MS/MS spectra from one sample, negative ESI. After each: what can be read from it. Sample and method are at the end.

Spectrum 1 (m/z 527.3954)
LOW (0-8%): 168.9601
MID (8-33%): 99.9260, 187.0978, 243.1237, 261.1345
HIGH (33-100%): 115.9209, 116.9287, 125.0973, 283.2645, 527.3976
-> Composition C30H55O7-; not identified further. (p = 1.00).
Peak formulas, by exact mass: 527.3976 C30H55O7- precursor; 283.2645 C18H35O2-; 261.1345 C12H21O6-; 243.1237 C12H19O5-; 187.0978 C9H15O4-; 125.0973 C8H13O-

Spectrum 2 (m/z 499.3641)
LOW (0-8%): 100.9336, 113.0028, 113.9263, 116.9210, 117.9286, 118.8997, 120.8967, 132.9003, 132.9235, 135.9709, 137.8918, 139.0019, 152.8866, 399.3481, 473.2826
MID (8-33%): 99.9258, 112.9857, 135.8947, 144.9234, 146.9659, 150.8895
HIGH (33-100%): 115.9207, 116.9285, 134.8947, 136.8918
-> Composition C28H51O7-; not identified further. This scan alone may not settle the call. Much of the strong signal is not assigned to this ion.

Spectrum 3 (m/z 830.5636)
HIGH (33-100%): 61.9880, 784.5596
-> Composition C44H80NO13-; not identified further. This ion alone may not settle the call. (p = 0.92).
Peak formulas, by exact mass: 784.5596 C43H78NO11- loss of CH2O2

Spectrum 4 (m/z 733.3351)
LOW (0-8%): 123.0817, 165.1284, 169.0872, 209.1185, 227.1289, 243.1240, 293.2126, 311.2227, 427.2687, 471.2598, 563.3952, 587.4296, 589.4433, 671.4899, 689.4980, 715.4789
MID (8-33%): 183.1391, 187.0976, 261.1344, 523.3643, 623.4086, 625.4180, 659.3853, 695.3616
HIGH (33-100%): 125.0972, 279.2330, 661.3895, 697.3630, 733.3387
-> Small ions: 165.1284 C11H17O-, 125.0972 C8H13O-. No formula scored well. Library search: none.

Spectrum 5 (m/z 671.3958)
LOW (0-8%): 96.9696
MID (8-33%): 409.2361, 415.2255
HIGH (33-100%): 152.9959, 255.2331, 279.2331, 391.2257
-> Ranked ion formulas (unconfirmed): C34H61N2O7P2-, score 0.11. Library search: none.

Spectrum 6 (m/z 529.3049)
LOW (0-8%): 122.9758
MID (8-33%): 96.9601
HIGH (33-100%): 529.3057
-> C24H49O10S-; most likely C24H50O10S as [M-H]-. No structure assigned. (p = 0.97).
Candidates for C24H50O10S [M-H]-, with the chance of each: CCCCCCCCCCCCOCCOCCOCCOCCOCCOCCOS(=O)(=O)O 0.48; other 0.52
Peak formulas, by exact mass: 529.3057 C24H49O10S- precursor; 122.9758 C2H3O4S-; 96.9601 HO4S-

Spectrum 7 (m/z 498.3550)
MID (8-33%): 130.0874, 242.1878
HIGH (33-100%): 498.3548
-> Ion formula probably C26H48N3O6-. (p = 0.84).
Peak formulas, by exact mass: 498.3548 C26H48N3O6- precursor; 242.1878 C12H24N3O2-; 130.0874 C6H12NO2-

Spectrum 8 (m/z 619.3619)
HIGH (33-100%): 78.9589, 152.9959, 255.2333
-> Tentatively the lipid PA 28:2;O2 (C31H57O10P, [M-H]-). (p = 0.67).
Peak formulas, by exact mass: 255.2333 C16H31O2-; 152.9959 C3H6O5P-; 78.9589 O3P-

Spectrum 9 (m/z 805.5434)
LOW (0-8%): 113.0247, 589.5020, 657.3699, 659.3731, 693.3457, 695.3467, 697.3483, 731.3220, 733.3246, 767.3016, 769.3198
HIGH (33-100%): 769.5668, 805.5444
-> Ion formula probably C43H79ClNO10-. The selected precursor is its M+1 isotope peak.

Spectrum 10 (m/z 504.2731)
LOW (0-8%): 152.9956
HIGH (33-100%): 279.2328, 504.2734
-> C24H43NO8P-; most likely C24H44NO8P as [M-H]-. No structure assigned. (p = 0.99).
Candidates for C24H44NO8P [M-H]-, with the chance of each: CCCCCC=CCC=CCCCCCCCC(=O)OCC(O)COP(=O)(O)OCCNC=O (in silico) 0.18; CCCCC=CCC=CCCCCCCCC(=O)NCCOP(=O)(O)OCC(O)COC(C)=O 0.06; other 0.76
Peak formulas, by exact mass: 504.2734 C24H43NO8P- precursor; 279.2328 C18H31O2-; 152.9956 C3H6O5P-

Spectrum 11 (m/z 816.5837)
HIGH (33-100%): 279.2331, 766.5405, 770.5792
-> Composition C44H82NO12-; not identified further. This scan alone may not settle the call. (p = 0.92).
Peak formulas, by exact mass: 770.5792 C43H80NO10- loss of CH2O2; 279.2331 C18H31O2-

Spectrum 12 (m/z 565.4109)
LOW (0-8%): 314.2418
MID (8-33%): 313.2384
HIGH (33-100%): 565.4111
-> Ion formula probably C33H57O7-.
Peak formulas, by exact mass: 565.4111 C33H57O7- precursor; 313.2384 C18H33O4-

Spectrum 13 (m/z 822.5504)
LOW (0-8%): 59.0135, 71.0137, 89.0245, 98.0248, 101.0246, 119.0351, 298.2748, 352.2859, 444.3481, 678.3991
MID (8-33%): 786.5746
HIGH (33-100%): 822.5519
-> C43H81ClNO11-; most likely C43H81NO11 as [M+Cl]-. No structure assigned. This ion alone may not settle the call. (p = 0.88).
Peak formulas, by exact mass: 822.5519 C43H81ClNO11- precursor; 786.5746 C43H80NO11- loss of HCl; 678.3991 C34H61ClNO10- loss of C9H20O; 444.3481 C28H46NO3-; 352.2859 C21H38NO3-; 298.2748 C18H36NO2-; 119.0351 C4H7O4-; 101.0246 C4H5O3-; 98.0248 C4H4NO2-; 89.0245 C3H5O3-; 71.0137 C3H3O2-; 59.0135 C2H3O2-

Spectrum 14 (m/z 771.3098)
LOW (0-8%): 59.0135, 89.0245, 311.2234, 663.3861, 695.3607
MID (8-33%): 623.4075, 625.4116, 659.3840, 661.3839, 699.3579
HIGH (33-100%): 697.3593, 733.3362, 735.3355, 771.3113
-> Small ions: 89.0245 C3H5O3-, 59.0135 C2H3O2-. No formula scored well. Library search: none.

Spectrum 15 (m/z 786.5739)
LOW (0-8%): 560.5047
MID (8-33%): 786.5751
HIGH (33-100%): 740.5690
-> Ion formula probably C43H80NO11-. Class: Sphingolipids. (p = 0.81).
Peak formulas, by exact mass: 786.5751 C43H80NO11- precursor; 740.5690 C42H78NO9- loss of CH2O2; 560.5047 C36H66NO3-

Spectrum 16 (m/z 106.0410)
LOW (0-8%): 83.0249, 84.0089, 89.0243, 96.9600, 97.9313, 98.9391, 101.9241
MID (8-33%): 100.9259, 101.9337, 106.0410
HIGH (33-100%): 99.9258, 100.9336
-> Composition C5H4N3-; not identified further. This scan alone may not settle the call. Much of the strong signal is not assigned to this ion.
